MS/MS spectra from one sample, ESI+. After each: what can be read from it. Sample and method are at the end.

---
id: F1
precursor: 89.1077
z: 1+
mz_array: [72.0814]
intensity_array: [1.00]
label: ["C4H10N+ (loss of NH3)"]
Call: Likely Putrescine, NCCCCN (C4H12N2, [M+H]+). Class: Organonitrogen compounds. RT 17.5 min. Collision energy 35.
Possible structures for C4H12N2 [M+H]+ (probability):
- Putrescine, NCCCCN 0.90
- none of these 0.10

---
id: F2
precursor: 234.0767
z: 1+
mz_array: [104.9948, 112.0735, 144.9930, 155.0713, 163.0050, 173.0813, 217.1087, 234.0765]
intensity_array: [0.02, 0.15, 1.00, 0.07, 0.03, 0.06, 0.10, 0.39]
label: [null, "C4H11NNaO+", "C3H6NaO3S+ (loss of C4H11NO)", null, null, null, null, "precursor"]
Call: [M+Na]+ of C7H17NO4S; best candidate, uncertain: C[N+](C)(CCO)CCCS(=O)(=O)[O-]. Class: Organic sulfonic acids and derivatives. RT 17.8 min. Collision energy 35.
Possible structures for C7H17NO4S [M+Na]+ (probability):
- C[N+](C)(CCO)CCCS(=O)(=O)[O-] 0.59
- none of these 0.41

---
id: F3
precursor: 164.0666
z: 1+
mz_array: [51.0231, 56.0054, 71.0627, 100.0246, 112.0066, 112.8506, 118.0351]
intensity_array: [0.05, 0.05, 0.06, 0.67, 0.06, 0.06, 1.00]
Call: Probably not a sample metabolite as such: magnesium adduct ion, MgC6H10N3O+. A better scan would help confirm this. RT 17.5 min. Collision energy 35.

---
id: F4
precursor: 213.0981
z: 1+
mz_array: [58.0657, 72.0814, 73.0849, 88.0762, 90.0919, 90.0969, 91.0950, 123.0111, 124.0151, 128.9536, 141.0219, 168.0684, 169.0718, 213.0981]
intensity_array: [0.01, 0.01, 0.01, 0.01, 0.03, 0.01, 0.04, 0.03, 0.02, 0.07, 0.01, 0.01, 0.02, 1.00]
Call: The ion is C7H18NO4S+. What was isolated is the M+1 isotope of that ion. RT 17.8 min. Collision energy 35.

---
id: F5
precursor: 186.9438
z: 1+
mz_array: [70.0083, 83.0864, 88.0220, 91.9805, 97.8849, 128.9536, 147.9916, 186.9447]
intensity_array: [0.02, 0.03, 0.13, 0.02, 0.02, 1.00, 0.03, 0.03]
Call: Reads as inorganic or metal-containing ion. RT 17.7 min. Collision energy 35.

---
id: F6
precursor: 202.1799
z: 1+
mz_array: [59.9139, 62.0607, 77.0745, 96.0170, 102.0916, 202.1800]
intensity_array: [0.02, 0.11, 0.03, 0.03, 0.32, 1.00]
label: [null, "C2H8NO+", null, null, "C5H12NO+", "precursor"]
Call: Likely 4-Hydroxy-1-(2-hydroxyethyl)-2,2,6,6-tetramethylpiperidine, CC1(C)CC(O)CC(C)(C)N1CCO (C11H23NO2, [M+H]+). RT 17.4 min. Collision energy 35.
Possible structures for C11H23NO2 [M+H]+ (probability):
- 4-Hydroxy-1-(2-hydroxyethyl)-2,2,6,6-tetramethylpiperidine, CC1(C)CC(O)CC(C)(C)N1CCO 0.77
- none of these 0.23

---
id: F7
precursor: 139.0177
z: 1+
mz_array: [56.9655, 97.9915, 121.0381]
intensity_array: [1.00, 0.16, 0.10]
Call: Probably not a sample metabolite as such: calcium adduct ion, CaC4H7N2O+. A better scan would help confirm this. RT 17.6 min. Collision energy 35.

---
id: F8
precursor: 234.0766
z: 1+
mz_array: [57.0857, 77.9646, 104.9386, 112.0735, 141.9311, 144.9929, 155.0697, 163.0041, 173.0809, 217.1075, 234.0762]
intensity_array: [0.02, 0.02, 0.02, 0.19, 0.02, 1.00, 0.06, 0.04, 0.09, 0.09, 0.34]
label: [null, null, null, "C4H11NNaO+", null, "C3H6NaO3S+ (loss of C4H11NO)", null, "C3H8NaO4S+ (loss of C4H9N)", null, null, "precursor"]
Call: [M+Na]+ of C7H17NO4S; best candidate, uncertain: C[N+](C)(CCO)CCCS(=O)(=O)[O-]. Class: Organic sulfonic acids and derivatives. RT 17.3 min. Collision energy 35.
Possible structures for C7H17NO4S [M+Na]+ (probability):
- C[N+](C)(CCO)CCCS(=O)(=O)[O-] 0.59
- none of these 0.41

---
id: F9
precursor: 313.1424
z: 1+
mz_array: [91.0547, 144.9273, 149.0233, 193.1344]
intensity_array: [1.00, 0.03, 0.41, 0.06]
label: ["C7H7+", null, "C8H5O3+", null]
Call: Likely Benzyl butyl phthalate, CCCCOC(=O)c1ccccc1C(=O)OCc1ccccc1 or a close isomer (C19H20O4, [M+H]+). Class: Benzene and substituted derivatives. RT 17.4 min. Collision energy 35.
Possible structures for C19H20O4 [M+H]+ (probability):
- Benzyl butyl phthalate, CCCCOC(=O)c1ccccc1C(=O)OCc1ccccc1 0.86
- none of these 0.14

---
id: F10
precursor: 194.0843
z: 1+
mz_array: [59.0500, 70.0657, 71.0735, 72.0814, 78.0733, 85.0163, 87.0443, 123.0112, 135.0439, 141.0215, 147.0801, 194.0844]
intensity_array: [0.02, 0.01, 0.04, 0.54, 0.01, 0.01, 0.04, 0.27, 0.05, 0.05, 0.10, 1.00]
label: [null, null, null, "C4H10N+", null, null, "C4H7O2+", "C3H7O3S+ (loss of C4H9N)", null, null, null, "precursor"]
Call: Ion formula probably C7H16NO3S+. RT 17.3 min. Collision energy 35.

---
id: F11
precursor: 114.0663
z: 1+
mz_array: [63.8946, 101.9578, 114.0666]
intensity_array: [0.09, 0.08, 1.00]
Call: The ion is C4H8N3O+. A better scan would help confirm this. The spectrum may be mixed. RT 17.6 min. Collision energy 35.

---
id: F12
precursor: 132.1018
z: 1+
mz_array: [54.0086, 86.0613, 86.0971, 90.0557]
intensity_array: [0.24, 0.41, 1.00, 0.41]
label: [null, null, "C5H12N+ (loss of CH2O2)", "C3H8NO2+ (loss of C3H6)"]
Call: Likely formula C6H13NO2 ([M+H]+, ion C6H14NO2+). The spectrum may be mixed. RT 17.9 min. Collision energy 35.
Possible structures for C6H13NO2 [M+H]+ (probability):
- 2-(propylamino)propanoic acid, CCCNC(C)C(=O)O 0.19
- Leucine, CC(C)CC(N)C(=O)O 0.03
- none of these 0.78

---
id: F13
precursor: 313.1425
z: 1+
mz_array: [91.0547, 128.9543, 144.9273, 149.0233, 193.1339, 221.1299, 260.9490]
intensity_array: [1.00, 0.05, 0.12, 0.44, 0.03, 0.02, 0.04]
label: ["C7H7+", null, null, "C8H5O3+", null, null, null]
Call: Likely Benzyl butyl phthalate, CCCCOC(=O)c1ccccc1C(=O)OCc1ccccc1 or a close isomer (C19H20O4, [M+H]+). Class: Benzene and substituted derivatives. RT 17.8 min. Collision energy 35.
Possible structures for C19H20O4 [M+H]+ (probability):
- Benzyl butyl phthalate, CCCCOC(=O)c1ccccc1C(=O)OCc1ccccc1 0.85
- none of these 0.15

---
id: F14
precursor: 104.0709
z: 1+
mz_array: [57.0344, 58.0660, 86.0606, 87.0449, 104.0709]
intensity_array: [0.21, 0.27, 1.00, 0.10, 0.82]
label: ["C3H5O+ (loss of CH5NO)", "C3H8N+ (loss of CH2O2)", "C4H8NO+ (loss of H2O)", "C4H7O2+ (loss of NH3)", "precursor"]
Call: [M+H]+ of C4H9NO2; best candidate, uncertain: 3-aminoisobutanoic acid, CC(CN)C(=O)O. RT 17.6 min. Collision energy 35.
Possible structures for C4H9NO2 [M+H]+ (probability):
- 3-aminoisobutanoic acid, CC(CN)C(=O)O 0.62
- none of these 0.38

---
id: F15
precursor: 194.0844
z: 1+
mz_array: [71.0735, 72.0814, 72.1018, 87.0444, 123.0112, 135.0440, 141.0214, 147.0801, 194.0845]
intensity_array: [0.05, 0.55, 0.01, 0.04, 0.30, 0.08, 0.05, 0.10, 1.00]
label: [null, "C4H10N+", null, "C4H7O2+", "C3H7O3S+ (loss of C4H9N)", null, null, null, "precursor"]
Call: Ion formula probably C7H16NO3S+. RT 17.8 min. Collision energy 35.

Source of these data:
Sample origin: Mus musculus
Mass spectrometer: Thermo Q Exactive Orbitrap
Sample: material: fetal brain; genotype: wild type dam; treatment: 13C-glucose infusion of dam for 3 hours; health: normal pregnancy (euglycemic); time: embryonic day 15
Title: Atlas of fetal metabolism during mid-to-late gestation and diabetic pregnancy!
